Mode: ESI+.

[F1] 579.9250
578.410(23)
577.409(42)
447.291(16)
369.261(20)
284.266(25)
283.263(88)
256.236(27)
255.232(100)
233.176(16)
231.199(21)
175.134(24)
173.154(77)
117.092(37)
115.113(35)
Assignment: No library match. No formula scored well. By mass alone: 173.154 C10H21O2+, 115.113 C7H15O+. Retention 8.3 min.

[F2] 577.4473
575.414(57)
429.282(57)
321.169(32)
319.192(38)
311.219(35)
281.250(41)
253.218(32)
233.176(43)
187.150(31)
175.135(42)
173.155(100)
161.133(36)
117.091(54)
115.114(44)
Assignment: Tentative composition C35H61O6+. This scan alone may not settle the call. Retention 8.3 min.

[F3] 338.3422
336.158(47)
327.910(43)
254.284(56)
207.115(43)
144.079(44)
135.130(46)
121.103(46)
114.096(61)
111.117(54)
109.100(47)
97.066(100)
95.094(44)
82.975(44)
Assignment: Assigned ions: 254.284 C17H36N+, 97.066 C6H9O+. C22H44NO+; most likely C22H43NO as [M+H]+. No structure assigned. Some main peaks are unassigned, so the spectrum may be mixed. Retention 8.4 min.

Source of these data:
Organism: Homo sapiens
Instrument: maXis
Method: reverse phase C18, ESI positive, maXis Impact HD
Time: lab visit
Clinical group: transplant recipients, chronic illness
Treatment: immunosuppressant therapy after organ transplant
Material: hand skin swab
Side: Right
Extract: methanol 100%
Title: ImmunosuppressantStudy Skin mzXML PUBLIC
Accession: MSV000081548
